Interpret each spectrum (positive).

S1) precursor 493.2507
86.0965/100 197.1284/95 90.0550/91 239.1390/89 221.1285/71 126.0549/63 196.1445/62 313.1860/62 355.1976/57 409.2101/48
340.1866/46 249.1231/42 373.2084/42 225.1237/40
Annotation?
Likely formula C20H36N4O10 ([M+H]+, ion C20H37N4O10+). Confidence 0.77. tR 84 s.
Peak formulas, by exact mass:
m/z 409.2101 C19H29N4O6+ (CH8O4 lost)
m/z 340.1866 C16H26N3O5+
m/z 249.1231 C13H17N2O3+
m/z 239.1390 C12H19N2O3+
m/z 225.1237 C11H17N2O3+
m/z 221.1285 C12H17N2O2+
m/z 197.1284 C10H17N2O2+
m/z 196.1445 C10H18N3O+
m/z 126.0549 C6H8NO2+
m/z 90.0550 C3H8NO2+
m/z 86.0965 C5H12N+

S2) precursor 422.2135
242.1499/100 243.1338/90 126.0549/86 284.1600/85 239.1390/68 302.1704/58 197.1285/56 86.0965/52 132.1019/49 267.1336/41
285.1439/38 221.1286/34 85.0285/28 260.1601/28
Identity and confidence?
Likely formula C17H31N3O9 ([M+H]+, ion C17H32N3O9+). Confidence 0.81. tR 81 s.
Peak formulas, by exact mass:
m/z 302.1704 C13H24N3O5+
m/z 285.1439 C13H21N2O5+
m/z 284.1600 C13H22N3O4+
m/z 260.1601 C11H22N3O4+
m/z 243.1338 C11H19N2O4+
m/z 242.1499 C11H20N3O3+
m/z 239.1390 C12H19N2O3+
m/z 221.1286 C12H17N2O2+
m/z 197.1285 C10H17N2O2+
m/z 132.1019 C6H14NO2+
m/z 126.0549 C6H8NO2+
m/z 86.0965 C5H12N+
m/z 85.0285 C4H5O2+

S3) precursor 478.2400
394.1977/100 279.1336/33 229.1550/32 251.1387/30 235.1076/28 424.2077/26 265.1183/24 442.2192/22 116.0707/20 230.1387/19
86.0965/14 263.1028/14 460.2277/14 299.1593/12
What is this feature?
Mass differences fit H2O to 460.2277, 2 H2O to 442.2192, 3 H2O to 424.2077. Fragments with one fitting formula: 116.0707 C5H10NO2+, 86.0965 C5H12N+. No confident formula. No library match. tR 88 s.

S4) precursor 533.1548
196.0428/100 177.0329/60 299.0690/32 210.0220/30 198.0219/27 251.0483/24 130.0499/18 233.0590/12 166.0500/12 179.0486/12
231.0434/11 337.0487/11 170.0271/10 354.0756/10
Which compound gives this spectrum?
Likely formula C20H28N4O11S ([M+H]+, ion C20H29N4O11S+). Likely class: Carboxylic acids and derivatives. Confidence 0.81. tR 86 s.
Peak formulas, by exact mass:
m/z 337.0487 C14H13N2O6S+
m/z 299.0690 C12H15N2O5S+
m/z 210.0220 C9H8NO3S+
m/z 198.0219 C8H8NO3S+
m/z 196.0428 C9H10NO2S+
m/z 170.0271 C7H8NO2S+
m/z 166.0500 C8H8NO3+
m/z 130.0499 C5H8NO3+

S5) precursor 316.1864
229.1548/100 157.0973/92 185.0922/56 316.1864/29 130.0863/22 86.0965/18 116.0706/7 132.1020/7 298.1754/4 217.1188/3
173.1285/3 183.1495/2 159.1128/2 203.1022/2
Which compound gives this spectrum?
Likely formula C14H25N3O5 ([M+H]+, ion C14H26N3O5+). Confidence 1.00. tR 88 s.
Candidates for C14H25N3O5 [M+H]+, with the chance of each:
Ser-Pro-Ile, CCC(C)C(NC(=O)C1CCCN1C(=O)C(N)CO)C(=O)O 0.30
Ser-Pro-Leu, CC(C)CC(NC(=O)C1CCCN1C(=O)C(N)CO)C(=O)O 0.21
none of these 0.49
Peak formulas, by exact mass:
m/z 316.1864 C14H26N3O5+ precursor
m/z 298.1754 C14H24N3O4+ (H2O lost)
m/z 229.1548 C11H21N2O3+ (C3H5NO2 lost)
m/z 185.0922 C8H13N2O3+
m/z 157.0973 C7H13N2O2+
m/z 132.1020 C6H14NO2+
m/z 130.0863 C6H12NO2+
m/z 116.0706 C5H10NO2+
m/z 86.0965 C5H12N+

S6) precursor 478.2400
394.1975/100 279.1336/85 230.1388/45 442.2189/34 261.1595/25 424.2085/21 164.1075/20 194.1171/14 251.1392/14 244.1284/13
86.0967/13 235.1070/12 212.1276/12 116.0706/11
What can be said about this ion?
Mass differences fit 2 H2O to 442.2189, 3 H2O to 424.2085. Fragments with one fitting formula: 164.1075 C10H14NO+, 116.0706 C5H10NO2+, 86.0967 C5H12N+. No confident formula. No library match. tR 80 s.

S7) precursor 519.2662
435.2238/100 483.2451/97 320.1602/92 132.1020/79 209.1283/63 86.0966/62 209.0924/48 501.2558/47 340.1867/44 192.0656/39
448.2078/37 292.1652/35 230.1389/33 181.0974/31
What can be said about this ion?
Likely formula C22H38N4O10 ([M+H]+, ion C22H39N4O10+). Confidence 0.75. tR 87 s.
Peak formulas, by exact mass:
m/z 501.2558 C22H37N4O9+ (H2O lost)
m/z 483.2451 C22H35N4O8+ (2 H2O lost)
m/z 448.2078 C22H30N3O7+ (H9NO3 lost)
m/z 340.1867 C16H26N3O5+
m/z 320.1602 C18H24O5+•
m/z 292.1652 C15H22N3O3+
m/z 230.1389 C11H20NO4+
m/z 209.1283 C11H17N2O2+
m/z 209.0924 C10H13N2O3+
m/z 192.0656 C10H10NO3+
m/z 181.0974 C9H13N2O2+
m/z 132.1020 C6H14NO2+
m/z 86.0966 C5H12N+

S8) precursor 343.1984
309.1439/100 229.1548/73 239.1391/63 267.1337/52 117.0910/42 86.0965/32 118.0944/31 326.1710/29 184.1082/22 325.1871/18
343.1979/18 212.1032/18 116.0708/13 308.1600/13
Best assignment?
Ion formula probably C15H27N4O5+. Confidence 0.77. tR 84 s.
Peak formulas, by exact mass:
m/z 343.1979 C15H27N4O5+ precursor
m/z 326.1710 C15H24N3O5+ (NH3 lost)
m/z 325.1871 C15H25N4O4+ (H2O lost)
m/z 308.1600 C15H22N3O4+ (H2O + NH3 lost)
m/z 267.1337 C13H19N2O4+ (C2H8N2O lost)
m/z 239.1391 C12H19N2O3+
m/z 229.1548 C11H21N2O3+
m/z 212.1032 C9H14N3O3+
m/z 184.1082 C8H14N3O2+
m/z 117.0910 C6H13O2+
m/z 116.0708 C5H10NO2+
m/z 86.0965 C5H12N+

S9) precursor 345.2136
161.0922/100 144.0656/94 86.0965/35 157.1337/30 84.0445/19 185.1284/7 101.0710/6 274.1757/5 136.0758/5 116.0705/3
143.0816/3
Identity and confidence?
Likely formula C15H28N4O5 ([M+H]+, ion C15H29N4O5+). Likely class: Polypeptides. Confidence 0.83. tR 90 s.
Peak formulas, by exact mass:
m/z 274.1757 C12H24N3O4+ (C3H5NO lost)
m/z 185.1284 C9H17N2O2+
m/z 161.0922 C6H13N2O3+
m/z 157.1337 C8H17N2O+
m/z 144.0656 C6H10NO3+
m/z 136.0758 C8H10NO+
m/z 101.0710 C4H9N2O+
m/z 86.0965 C5H12N+
m/z 84.0445 C4H6NO+

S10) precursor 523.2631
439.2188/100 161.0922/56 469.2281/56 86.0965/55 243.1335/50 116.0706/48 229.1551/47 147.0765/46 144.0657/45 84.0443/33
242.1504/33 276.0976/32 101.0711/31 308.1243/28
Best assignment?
Ion formula probably C21H39N4O11+. Confidence 0.56. tR 87 s.
Peak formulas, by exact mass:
m/z 469.2281 C21H33N4O8+ (3 H2O lost)
m/z 276.0976 C13H14N3O4+
m/z 243.1335 C11H19N2O4+
m/z 242.1504 C11H20N3O3+
m/z 229.1551 C11H21N2O3+
m/z 161.0922 C6H13N2O3+
m/z 147.0765 C5H11N2O3+
m/z 144.0657 C6H10NO3+
m/z 116.0706 C5H10NO2+
m/z 101.0711 C4H9N2O+
m/z 86.0965 C5H12N+
m/z 84.0443 C4H6NO+

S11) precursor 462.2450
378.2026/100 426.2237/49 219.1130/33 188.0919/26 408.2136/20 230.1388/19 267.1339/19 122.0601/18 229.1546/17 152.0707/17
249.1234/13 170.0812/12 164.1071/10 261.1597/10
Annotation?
Likely formula C20H35N3O9 ([M+H]+, ion C20H36N3O9+). A better scan would help confirm this. Confidence 0.78. tR 88 s.
Peak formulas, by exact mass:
m/z 426.2237 C20H32N3O7+ (2 H2O lost)
m/z 408.2136 C20H30N3O6+ (3 H2O lost)
m/z 378.2026 C19H28N3O5+ (CH8O4 lost)
m/z 267.1339 C13H19N2O4+
m/z 249.1234 C13H17N2O3+
m/z 230.1388 C11H20NO4+
m/z 229.1546 C11H21N2O3+
m/z 219.1130 C12H15N2O2+
m/z 188.0919 C8H14NO4+
m/z 170.0812 C8H12NO3+
m/z 164.1071 C10H14NO+
m/z 152.0707 C8H10NO2+
m/z 122.0601 C7H8NO+

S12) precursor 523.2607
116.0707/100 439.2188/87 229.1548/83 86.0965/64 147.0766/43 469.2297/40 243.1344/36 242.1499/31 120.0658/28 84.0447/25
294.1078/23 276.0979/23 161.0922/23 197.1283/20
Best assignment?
Ion formula probably C21H39N4O11+. Confidence 0.56. tR 84 s.
Peak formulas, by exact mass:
m/z 469.2297 C21H33N4O8+ (3 H2O lost)
m/z 276.0979 C13H14N3O4+
m/z 243.1344 C11H19N2O4+
m/z 242.1499 C11H20N3O3+
m/z 229.1548 C11H21N2O3+
m/z 197.1283 C10H17N2O2+
m/z 161.0922 C6H13N2O3+
m/z 147.0766 C5H11N2O3+
m/z 120.0658 C4H10NO3+
m/z 116.0707 C5H10NO2+
m/z 86.0965 C5H12N+
m/z 84.0447 C4H6NO+

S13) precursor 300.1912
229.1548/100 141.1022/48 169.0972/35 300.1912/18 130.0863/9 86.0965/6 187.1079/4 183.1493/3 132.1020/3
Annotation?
Tentatively Ala-Pro-Ile, CCC(C)C(NC(=O)C1CCCN1C(=O)C(C)N)C(=O)O or a related isomer (C14H25N3O4, [M+H]+). Confidence 0.52. tR 89 s.
Candidates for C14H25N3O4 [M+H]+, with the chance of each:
Ala-Pro-Ile, CCC(C)C(NC(=O)C1CCCN1C(=O)C(C)N)C(=O)O 0.39
Ala-Pro-Leu, CC(C)CC(NC(=O)C1CCCN1C(=O)C(C)N)C(=O)O 0.18
none of these 0.43
Peak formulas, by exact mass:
m/z 300.1912 C14H26N3O4+ precursor
m/z 229.1548 C11H21N2O3+ (C3H5NO lost)
m/z 169.0972 C8H13N2O2+
m/z 141.1022 C7H13N2O+
m/z 130.0863 C6H12NO2+
m/z 86.0965 C5H12N+

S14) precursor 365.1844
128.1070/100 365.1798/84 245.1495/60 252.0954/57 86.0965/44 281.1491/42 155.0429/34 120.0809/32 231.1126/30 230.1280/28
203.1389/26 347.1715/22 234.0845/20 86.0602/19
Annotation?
Ion formula probably C17H25N4O5+. A better scan would help confirm this. Confidence 0.58. tR 81 s.
Candidates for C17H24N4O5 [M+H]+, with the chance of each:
Ala-Gln-Phe, CC(N)C(=O)NC(CCC(N)=O)C(=O)NC(Cc1ccccc1)C(=O)O 0.26
none of these 0.74
Peak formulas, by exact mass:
m/z 365.1798 C17H25N4O5+ precursor
m/z 347.1715 C17H23N4O4+ (H2O lost)
m/z 281.1491 C14H21N2O4+ (C3H4N2O lost)
m/z 245.1495 C11H21N2O4+
m/z 231.1126 C13H15N2O2+
m/z 230.1280 C13H16N3O+
m/z 203.1389 C9H19N2O3+
m/z 128.1070 C7H14NO+
m/z 120.0809 C8H10N+
m/z 86.0965 C5H12N+
m/z 86.0602 C4H8NO+

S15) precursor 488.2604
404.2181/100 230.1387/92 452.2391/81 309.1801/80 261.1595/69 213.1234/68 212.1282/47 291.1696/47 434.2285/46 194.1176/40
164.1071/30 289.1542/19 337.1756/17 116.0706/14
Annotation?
Likely formula C22H37N3O9 ([M+H]+, ion C22H38N3O9+). Confidence 0.85. tR 89 s.
Candidates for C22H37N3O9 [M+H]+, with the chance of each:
CC(C)CC(NCC(=O)C(O)C(O)C(O)CO)C(=O)N1CCCC1C(=O)N1CCCC1C(=O)O (in silico) 0.09
CCC(C)C(NCC(=O)C(O)C(O)C(O)CO)C(=O)N1CCCC1C(=O)N1CCCC1C(=O)O (in silico) 0.05
none of these 0.86
Peak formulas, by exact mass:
m/z 452.2391 C22H34N3O7+ (2 H2O lost)
m/z 434.2285 C22H32N3O6+ (3 H2O lost)
m/z 404.2181 C21H30N3O5+ (CH8O4 lost)
m/z 337.1756 C17H25N2O5+
m/z 309.1801 C16H25N2O4+
m/z 291.1696 C16H23N2O3+
m/z 261.1595 C15H21N2O2+
m/z 230.1387 C11H20NO4+
m/z 213.1234 C10H17N2O3+
m/z 212.1282 C11H18NO3+
m/z 194.1176 C11H16NO2+
m/z 164.1071 C10H14NO+
m/z 116.0706 C5H10NO2+

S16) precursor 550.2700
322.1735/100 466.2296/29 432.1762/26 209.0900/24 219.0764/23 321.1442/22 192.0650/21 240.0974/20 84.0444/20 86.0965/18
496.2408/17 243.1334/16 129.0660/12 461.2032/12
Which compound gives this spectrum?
Likely formula C22H39N5O11 ([M+H]+, ion C22H40N5O11+). A better scan would help confirm this. Confidence 0.71. tR 79 s.
Peak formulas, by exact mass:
m/z 496.2408 C22H34N5O8+ (3 H2O lost)
m/z 432.1762 C21H26N3O7+
m/z 243.1334 C11H19N2O4+
m/z 240.0974 C10H14N3O4+
m/z 219.0764 C11H11N2O3+
m/z 192.0650 C10H10NO3+
m/z 129.0660 C5H9N2O2+
m/z 86.0965 C5H12N+
m/z 84.0444 C4H6NO+

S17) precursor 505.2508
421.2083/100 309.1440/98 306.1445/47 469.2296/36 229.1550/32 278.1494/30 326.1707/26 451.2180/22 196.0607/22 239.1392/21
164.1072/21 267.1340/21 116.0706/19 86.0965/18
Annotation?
Ion formula probably C21H37N4O10+. Confidence 0.64. tR 78 s.
Peak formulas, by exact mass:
m/z 469.2296 C21H33N4O8+ (2 H2O lost)
m/z 451.2180 C21H31N4O7+ (3 H2O lost)
m/z 326.1707 C15H24N3O5+
m/z 309.1440 C15H21N2O5+
m/z 306.1445 C17H22O5+•
m/z 278.1494 C14H20N3O3+
m/z 267.1340 C13H19N2O4+
m/z 239.1392 C12H19N2O3+
m/z 229.1550 C11H21N2O3+
m/z 196.0607 C9H10NO4+
m/z 164.1072 C10H14NO+
m/z 116.0706 C5H10NO2+
m/z 86.0965 C5H12N+

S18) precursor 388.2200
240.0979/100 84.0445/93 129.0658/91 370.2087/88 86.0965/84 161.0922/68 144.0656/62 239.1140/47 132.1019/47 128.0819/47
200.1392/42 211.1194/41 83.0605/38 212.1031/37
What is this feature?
Tentatively Gln-Gln-Ile, CCC(C)C(NC(=O)C(CCC(N)=O)NC(=O)C(N)CCC(N)=O)C(=O)O or a related isomer (C16H29N5O6, [M+H]+). Confidence 0.50. tR 90 s.
Candidates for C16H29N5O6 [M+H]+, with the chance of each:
Gln-Gln-Leu, CC(C)CC(NC(=O)C(CCC(N)=O)NC(=O)C(N)CCC(N)=O)C(=O)O 0.28
Gln-Gln-Ile, CCC(C)C(NC(=O)C(CCC(N)=O)NC(=O)C(N)CCC(N)=O)C(=O)O 0.15
none of these 0.57
Peak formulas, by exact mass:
m/z 370.2087 C16H28N5O5+ (H2O lost)
m/z 240.0979 C10H14N3O4+
m/z 239.1140 C10H15N4O3+
m/z 212.1031 C9H14N3O3+
m/z 211.1194 C9H15N4O2+
m/z 200.1392 C9H18N3O2+
m/z 161.0922 C6H13N2O3+
m/z 144.0656 C6H10NO3+
m/z 132.1019 C6H14NO2+
m/z 129.0658 C5H9N2O2+
m/z 128.0819 C5H10N3O+
m/z 86.0965 C5H12N+
m/z 84.0445 C4H6NO+
m/z 83.0605 C4H7N2+

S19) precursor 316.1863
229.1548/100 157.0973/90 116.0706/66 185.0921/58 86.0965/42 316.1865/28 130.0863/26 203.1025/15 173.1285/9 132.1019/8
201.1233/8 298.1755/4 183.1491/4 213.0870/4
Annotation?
Likely formula C14H25N3O5 ([M+H]+, ion C14H26N3O5+). Confidence 0.99. tR 82 s.
Candidates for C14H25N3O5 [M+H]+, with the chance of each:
Ser-Pro-Ile, CCC(C)C(NC(=O)C1CCCN1C(=O)C(N)CO)C(=O)O 0.30
Ser-Pro-Leu, CC(C)CC(NC(=O)C1CCCN1C(=O)C(N)CO)C(=O)O 0.21
none of these 0.49
Peak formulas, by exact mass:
m/z 316.1865 C14H26N3O5+ precursor
m/z 298.1755 C14H24N3O4+ (H2O lost)
m/z 229.1548 C11H21N2O3+ (C3H5NO2 lost)
m/z 203.1025 C8H15N2O4+
m/z 201.1233 C9H17N2O3+
m/z 185.0921 C8H13N2O3+
m/z 173.1285 C8H17N2O2+
m/z 157.0973 C7H13N2O2+
m/z 132.1019 C6H14NO2+
m/z 130.0863 C6H12NO2+
m/z 116.0706 C5H10NO2+
m/z 86.0965 C5H12N+

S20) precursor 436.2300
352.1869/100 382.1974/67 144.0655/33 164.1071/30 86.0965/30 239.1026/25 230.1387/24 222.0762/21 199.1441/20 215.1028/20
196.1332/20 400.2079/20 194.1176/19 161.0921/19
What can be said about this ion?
Likely formula C18H33N3O9 ([M+H]+, ion C18H34N3O9+). Confidence 0.78. tR 83 s.
Peak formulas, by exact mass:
m/z 400.2079 C18H30N3O7+ (2 H2O lost)
m/z 382.1974 C18H28N3O6+ (3 H2O lost)
m/z 352.1869 C17H26N3O5+ (CH8O4 lost)
m/z 239.1026 C11H15N2O4+
m/z 230.1387 C11H20NO4+
m/z 222.0762 C11H12NO4+
m/z 215.1028 C9H15N2O4+
m/z 199.1441 C10H19N2O2+
m/z 196.1332 C11H18NO2+
m/z 194.1176 C11H16NO2+
m/z 164.1071 C10H14NO+
m/z 161.0921 C6H13N2O3+
m/z 144.0655 C6H10NO3+
m/z 86.0965 C5H12N+

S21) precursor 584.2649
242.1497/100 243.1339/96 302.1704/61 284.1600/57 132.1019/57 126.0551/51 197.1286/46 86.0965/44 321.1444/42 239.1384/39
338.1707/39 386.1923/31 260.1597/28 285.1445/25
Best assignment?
Mass differences fit C12H20O10 to 260.1597. Fragments with one fitting formula: 86.0965 C5H12N+. Ranked ion formulas (unconfirmed): C23H42N3O14+ (score 0.22, explains 96%). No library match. tR 83 s.

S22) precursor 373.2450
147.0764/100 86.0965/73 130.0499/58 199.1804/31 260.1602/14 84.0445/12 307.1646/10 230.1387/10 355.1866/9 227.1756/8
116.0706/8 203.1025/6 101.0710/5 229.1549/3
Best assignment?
Tentatively Ile-Ile-Gln, CCC(C)C(N)C(=O)NC(C(=O)NC(CCC(N)=O)C(=O)O)C(C)CC or a related isomer (C17H32N4O5, [M+H]+). Likely class: Polypeptides. Confidence 0.52. tR 90 s.
Candidates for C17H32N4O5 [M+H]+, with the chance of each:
Leu-Leu-Gln, CC(C)CC(N)C(=O)NC(CC(C)C)C(=O)NC(CCC(N)=O)C(=O)O 0.12
Ile-Ile-Gln, CCC(C)C(N)C(=O)NC(C(=O)NC(CCC(N)=O)C(=O)O)C(C)CC 0.09
Leu-Ile-Gln, CCC(C)C(NC(=O)C(N)CC(C)C)C(=O)NC(CCC(N)=O)C(=O)O 0.08
Ile-Leu-Gln, CCC(C)C(N)C(=O)NC(CC(C)C)C(=O)NC(CCC(N)=O)C(=O)O 0.07
none of these 0.64
Peak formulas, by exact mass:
m/z 260.1602 C11H22N3O4+
m/z 230.1387 C11H20NO4+
m/z 227.1756 C12H23N2O2+
m/z 203.1025 C8H15N2O4+
m/z 199.1804 C11H23N2O+
m/z 147.0764 C5H11N2O3+
m/z 130.0499 C5H8NO3+
m/z 116.0706 C5H10NO2+
m/z 101.0710 C4H9N2O+
m/z 86.0965 C5H12N+
m/z 84.0445 C4H6NO+

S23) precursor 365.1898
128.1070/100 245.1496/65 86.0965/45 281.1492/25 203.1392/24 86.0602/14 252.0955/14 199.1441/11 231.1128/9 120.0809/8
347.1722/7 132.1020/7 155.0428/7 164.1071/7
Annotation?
Likely formula C15H28N2O8 ([M+H]+, ion C15H29N2O8+). Confidence 0.76. tR 82 s.
Peak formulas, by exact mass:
m/z 281.1492 C14H21N2O4+ (CH8O4 lost)
m/z 245.1496 C11H21N2O4+
m/z 231.1128 C13H15N2O2+
m/z 203.1392 C9H19N2O3+
m/z 199.1441 C10H19N2O2+
m/z 164.1071 C10H14NO+
m/z 132.1020 C6H14NO2+
m/z 128.1070 C7H14NO+
m/z 120.0809 C8H10N+
m/z 86.0965 C5H12N+
m/z 86.0602 C4H8NO+

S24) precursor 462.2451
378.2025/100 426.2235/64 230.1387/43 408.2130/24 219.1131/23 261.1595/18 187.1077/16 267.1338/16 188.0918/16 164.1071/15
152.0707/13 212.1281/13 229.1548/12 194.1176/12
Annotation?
Ion formula probably C20H36N3O9+. A better scan would help confirm this. Confidence 0.58. tR 83 s.
Peak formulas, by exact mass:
m/z 426.2235 C20H32N3O7+ (2 H2O lost)
m/z 408.2130 C20H30N3O6+ (3 H2O lost)
m/z 378.2025 C19H28N3O5+ (CH8O4 lost)
m/z 267.1338 C13H19N2O4+
m/z 230.1387 C11H20NO4+
m/z 229.1548 C11H21N2O3+
m/z 219.1131 C12H15N2O2+
m/z 212.1281 C11H18NO3+
m/z 194.1176 C11H16NO2+
m/z 188.0918 C8H14NO4+
m/z 187.1077 C8H15N2O3+
m/z 164.1071 C10H14NO+
m/z 152.0707 C8H10NO2+

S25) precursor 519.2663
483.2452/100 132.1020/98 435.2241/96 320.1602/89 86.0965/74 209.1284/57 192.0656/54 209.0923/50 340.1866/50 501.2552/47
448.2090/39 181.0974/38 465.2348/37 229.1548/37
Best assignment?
Likely formula C22H38N4O10 ([M+H]+, ion C22H39N4O10+). Confidence 0.75. tR 81 s.
Peak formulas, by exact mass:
m/z 501.2552 C22H37N4O9+ (H2O lost)
m/z 483.2452 C22H35N4O8+ (2 H2O lost)
m/z 465.2348 C22H33N4O7+ (3 H2O lost)
m/z 448.2090 C22H30N3O7+ (H9NO3 lost)
m/z 340.1866 C16H26N3O5+
m/z 320.1602 C18H24O5+•
m/z 229.1548 C11H21N2O3+
m/z 209.1284 C11H17N2O2+
m/z 209.0923 C10H13N2O3+
m/z 192.0656 C10H10NO3+
m/z 181.0974 C9H13N2O2+
m/z 132.1020 C6H14NO2+
m/z 86.0965 C5H12N+

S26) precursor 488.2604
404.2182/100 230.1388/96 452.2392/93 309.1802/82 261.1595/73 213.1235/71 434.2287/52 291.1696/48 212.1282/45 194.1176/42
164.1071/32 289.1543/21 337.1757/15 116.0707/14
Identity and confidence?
Likely formula C22H37N3O9 ([M+H]+, ion C22H38N3O9+). Confidence 0.85. tR 84 s.
Candidates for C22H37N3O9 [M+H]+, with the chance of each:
CC(C)CC(NCC(=O)C(O)C(O)C(O)CO)C(=O)N1CCCC1C(=O)N1CCCC1C(=O)O (in silico) 0.09
CCC(C)C(NCC(=O)C(O)C(O)C(O)CO)C(=O)N1CCCC1C(=O)N1CCCC1C(=O)O (in silico) 0.05
none of these 0.86
Peak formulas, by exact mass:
m/z 452.2392 C22H34N3O7+ (2 H2O lost)
m/z 434.2287 C22H32N3O6+ (3 H2O lost)
m/z 404.2182 C21H30N3O5+ (CH8O4 lost)
m/z 337.1757 C17H25N2O5+
m/z 309.1802 C16H25N2O4+
m/z 291.1696 C16H23N2O3+
m/z 261.1595 C15H21N2O2+
m/z 230.1388 C11H20NO4+
m/z 213.1235 C10H17N2O3+
m/z 212.1282 C11H18NO3+
m/z 194.1176 C11H16NO2+
m/z 164.1071 C10H14NO+
m/z 116.0707 C5H10NO2+

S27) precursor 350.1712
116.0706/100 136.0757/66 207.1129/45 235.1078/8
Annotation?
[M+H]+ of C17H23N3O5; probably Ala-Tyr-Pro, CC(N)C(=O)NC(Cc1ccc(O)cc1)C(=O)N1CCCC1C(=O)O or a near isomer. Likely class: Carboxylic acids and derivatives. Confidence 0.72. tR 79 s.
Candidates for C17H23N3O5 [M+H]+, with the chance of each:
Ala-Tyr-Pro, CC(N)C(=O)NC(Cc1ccc(O)cc1)C(=O)N1CCCC1C(=O)O 0.72
none of these 0.28
Peak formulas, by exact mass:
m/z 235.1078 C12H15N2O3+
m/z 207.1129 C11H15N2O2+
m/z 136.0757 C8H10NO+
m/z 116.0706 C5H10NO2+

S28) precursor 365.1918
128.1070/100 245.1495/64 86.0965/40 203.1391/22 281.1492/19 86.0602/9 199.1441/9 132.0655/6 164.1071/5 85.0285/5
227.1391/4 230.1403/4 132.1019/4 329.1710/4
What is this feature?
Likely formula C15H28N2O8 ([M+H]+, ion C15H29N2O8+). Confidence 0.75. tR 85 s.
Peak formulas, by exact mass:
m/z 281.1492 C14H21N2O4+ (CH8O4 lost)
m/z 245.1495 C11H21N2O4+
m/z 227.1391 C11H19N2O3+
m/z 203.1391 C9H19N2O3+
m/z 199.1441 C10H19N2O2+
m/z 164.1071 C10H14NO+
m/z 132.1019 C6H14NO2+
m/z 132.0655 C5H10NO3+
m/z 128.1070 C7H14NO+
m/z 86.0965 C5H12N+
m/z 86.0602 C4H8NO+
m/z 85.0285 C4H5O2+

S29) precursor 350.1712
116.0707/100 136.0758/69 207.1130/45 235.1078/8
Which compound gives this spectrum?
Tentatively Ala-Tyr-Pro, CC(N)C(=O)NC(Cc1ccc(O)cc1)C(=O)N1CCCC1C(=O)O or a related isomer (C17H23N3O5, [M+H]+). Likely class: Carboxylic acids and derivatives. Confidence 0.70. tR 85 s.
Candidates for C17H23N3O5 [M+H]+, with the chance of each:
Ala-Tyr-Pro, CC(N)C(=O)NC(Cc1ccc(O)cc1)C(=O)N1CCCC1C(=O)O 0.70
none of these 0.30
Peak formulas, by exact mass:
m/z 235.1078 C12H15N2O3+
m/z 207.1130 C11H15N2O2+
m/z 136.0758 C8H10NO+
m/z 116.0707 C5H10NO2+

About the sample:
Species: Zea mays, Bacillus subtilis
Acquired on: Q-Exactive
Preparation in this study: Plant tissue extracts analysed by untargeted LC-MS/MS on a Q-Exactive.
Material: seed
Time: time point T1
Data set: Corn Time Laps II
Keywords: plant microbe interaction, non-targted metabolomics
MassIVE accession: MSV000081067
